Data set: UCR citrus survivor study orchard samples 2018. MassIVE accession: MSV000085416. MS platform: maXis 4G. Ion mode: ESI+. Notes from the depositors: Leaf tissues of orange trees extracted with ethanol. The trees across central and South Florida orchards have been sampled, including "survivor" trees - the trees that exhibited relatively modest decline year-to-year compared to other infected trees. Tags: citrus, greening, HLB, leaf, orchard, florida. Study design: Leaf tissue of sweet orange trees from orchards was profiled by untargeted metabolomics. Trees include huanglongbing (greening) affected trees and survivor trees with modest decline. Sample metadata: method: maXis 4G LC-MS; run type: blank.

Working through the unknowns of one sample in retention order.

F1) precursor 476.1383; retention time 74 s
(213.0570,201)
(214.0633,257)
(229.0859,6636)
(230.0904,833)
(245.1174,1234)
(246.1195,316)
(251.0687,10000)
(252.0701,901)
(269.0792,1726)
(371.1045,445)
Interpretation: Formula: undetermined. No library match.

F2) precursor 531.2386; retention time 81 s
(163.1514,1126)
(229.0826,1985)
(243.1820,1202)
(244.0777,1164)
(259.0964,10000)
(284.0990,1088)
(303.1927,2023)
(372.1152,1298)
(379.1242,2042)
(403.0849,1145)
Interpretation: Formula: undetermined. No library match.

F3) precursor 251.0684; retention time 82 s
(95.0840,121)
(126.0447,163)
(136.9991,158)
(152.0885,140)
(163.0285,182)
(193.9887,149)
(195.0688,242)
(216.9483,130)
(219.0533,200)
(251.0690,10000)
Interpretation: Best ion formula, uncertain: C14H12NaO3+. A better scan would help confirm this.

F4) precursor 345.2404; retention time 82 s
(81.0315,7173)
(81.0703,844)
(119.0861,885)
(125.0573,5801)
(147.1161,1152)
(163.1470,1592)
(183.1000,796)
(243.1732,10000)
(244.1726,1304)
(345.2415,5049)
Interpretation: Ion C20H34NaO3+, likely [M+Na]+ of C20H34O3; structure open. Estimated probability 0.83.
Chance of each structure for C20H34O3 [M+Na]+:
- CC(C)CC(=O)OC1CC2(C)OC(C)(C)C1CC1C(C)CCC12 0.11
- CC1=CCC2(C)CCC(O)(C(C)C)C2C(OC(=O)CC(C)C)C1 0.05
- CCC(C)C(=O)OC(C)(C)C12CC3CC(C1)C(C(C)(C)O)(C3)C2 0.04
- other 0.80
Assigned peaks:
- m/z 81.0315 C3H6NaO+
- m/z 81.0703 C6H9+
- m/z 119.0861 C9H11+
- m/z 125.0573 C5H10NaO2+
- m/z 147.1161 C11H15+
- m/z 163.1470 C12H19+
- m/z 243.1732 C17H23O+
- m/z 345.2415 C20H34NaO3+ (precursor)

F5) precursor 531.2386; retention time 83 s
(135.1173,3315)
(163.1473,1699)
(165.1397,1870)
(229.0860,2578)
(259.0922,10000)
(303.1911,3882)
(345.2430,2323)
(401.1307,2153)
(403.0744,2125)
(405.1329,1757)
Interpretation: By mass alone: 163.1473 C12H19+, 135.1173 C10H15+. Formula: undetermined. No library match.

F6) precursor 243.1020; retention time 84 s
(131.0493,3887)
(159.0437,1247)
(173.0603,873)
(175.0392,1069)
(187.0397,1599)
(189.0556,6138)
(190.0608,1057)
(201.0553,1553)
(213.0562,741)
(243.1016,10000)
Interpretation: Composition C15H15O3+; not identified further. Class: Coumarins and derivatives. A better scan would help confirm this. Estimated probability 0.97.
Chance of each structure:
- Meranzin, COc1ccc2ccc(=O)oc2c1CC(O)C(C)(C)O as [M+H-2H2O]+ 0.12
- Micromarin F, COc1ccc2ccc(=O)oc2c1CC=C(C)CO as [M+H-H2O]+ 0.09
- Auraptenol, C=C(C)C(O)Cc1c(OC)ccc2ccc(=O)oc12 as [M+H-H2O]+ 0.05
- other 0.74
Assigned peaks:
- m/z 131.0493 C9H7O+
- m/z 159.0437 C10H7O2+
- m/z 173.0603 C11H9O2+
- m/z 175.0392 C10H7O3+
- m/z 187.0397 C11H7O3+
- m/z 201.0553 C12H9O3+
- m/z 243.1016 C15H15O3+ (precursor)

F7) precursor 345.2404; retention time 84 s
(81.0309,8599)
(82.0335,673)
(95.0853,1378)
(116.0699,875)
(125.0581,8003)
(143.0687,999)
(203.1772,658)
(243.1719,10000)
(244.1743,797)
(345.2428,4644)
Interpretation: By mass alone: 116.0699 C5H10NO2+, 95.0853 C7H11+. Formula: undetermined. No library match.

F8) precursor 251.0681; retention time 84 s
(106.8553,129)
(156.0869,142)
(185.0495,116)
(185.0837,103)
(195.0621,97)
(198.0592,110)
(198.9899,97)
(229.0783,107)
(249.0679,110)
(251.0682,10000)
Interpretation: Best ion formula, uncertain: C14H12NaO3+. A better scan would help confirm this.
